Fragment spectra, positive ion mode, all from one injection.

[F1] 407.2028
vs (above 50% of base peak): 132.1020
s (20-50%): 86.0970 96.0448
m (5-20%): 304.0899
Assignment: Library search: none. Tentative formulas, best first: C17H31N2O9+ (88% of fragment height). If C17H31N2O9+: fragments: 132.1020 C6H14NO2+, 96.0448 C5H6NO+, 86.0970 C5H12N+. Retention time: 1.9 min.

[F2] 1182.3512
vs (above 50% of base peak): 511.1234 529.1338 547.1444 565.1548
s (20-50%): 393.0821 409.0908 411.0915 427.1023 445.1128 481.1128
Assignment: Likely formula C26H30O15 ([2M+NH4]+, ion C52H64NO30+). Another ion of the same compound would help confirm this. Retention time: 3.7 min.
Peak assignments: 393.0821 = C18H17O10+; 411.0915 = C18H19O11+; 427.1023 = C22H19O9+; 445.1128 = C22H21O10+; 481.1128 = C25H21O10+; 511.1234 = C26H23O11+

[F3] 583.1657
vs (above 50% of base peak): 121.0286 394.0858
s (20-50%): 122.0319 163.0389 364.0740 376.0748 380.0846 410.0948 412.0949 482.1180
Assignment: The ion is C26H31O15+. This scan alone may not settle the call. Retention time: 3.7 min.

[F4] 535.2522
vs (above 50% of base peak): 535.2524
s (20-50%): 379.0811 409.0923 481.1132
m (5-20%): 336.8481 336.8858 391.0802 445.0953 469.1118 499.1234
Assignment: Tentative composition C26H40NaO10+. Another ion of the same compound would help confirm this. Some main peaks are unassigned, so the spectrum may be mixed. Retention time: 4.4 min.

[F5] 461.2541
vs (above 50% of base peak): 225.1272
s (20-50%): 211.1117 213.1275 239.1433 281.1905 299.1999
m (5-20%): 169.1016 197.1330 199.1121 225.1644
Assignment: Tentative composition C26H37O7+. Retention time: 5.3 min.
Peak assignments: 169.1016 = C13H13+; 197.1330 = C15H17+; 199.1121 = C14H15O+; 211.1117 = C15H15O+; 213.1275 = C15H17O+; 225.1272 = C16H17O+; 225.1644 = C17H21+; 239.1433 = C17H19O+; 281.1905 = C20H25O+ loss of C6H12O6; 299.1999 = C20H27O2+ loss of C6H10O5

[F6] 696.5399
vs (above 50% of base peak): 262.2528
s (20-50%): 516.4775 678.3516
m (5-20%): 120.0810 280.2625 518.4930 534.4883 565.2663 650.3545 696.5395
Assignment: The ion is C40H74NO8+. Likely class: Sphingolipids. Retention time: 6.7 min.
Peak assignments: 120.0810 = C8H10N+; 262.2528 = C18H32N+; 516.4775 = C34H62NO2+ loss of C6H12O6; 518.4930 = C34H64NO2+ loss of C6H10O6; 534.4883 = C34H64NO3+ loss of C6H10O5; 696.5395 = precursor

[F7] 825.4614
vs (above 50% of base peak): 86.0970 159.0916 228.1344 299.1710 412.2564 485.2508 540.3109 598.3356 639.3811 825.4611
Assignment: Tentative composition C40H61N10O9+. Retention time: 6.9 min.
Peak assignments: 86.0970 = C5H12N+; 159.0916 = C10H11N2+; 228.1344 = C10H18N3O3+; 598.3356 = C30H44N7O6+; 639.3811 = C29H51N8O8+ loss of C11H10N2O; 825.4611 = precursor

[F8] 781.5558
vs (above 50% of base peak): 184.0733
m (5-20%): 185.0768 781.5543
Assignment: Tentative composition C42H80NNaO8P+. The selected precursor is its M+1 isotope peak. Retention time: 7.3 min.

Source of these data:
Species: Jatropha podagrica
Mass spectrometer: Orbitrap Fusion
Study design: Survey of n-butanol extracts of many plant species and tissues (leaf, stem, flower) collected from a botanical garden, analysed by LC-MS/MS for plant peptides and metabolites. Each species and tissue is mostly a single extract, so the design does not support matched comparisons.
Material: leaf
Setting: botanical garden, adult live plants
Title: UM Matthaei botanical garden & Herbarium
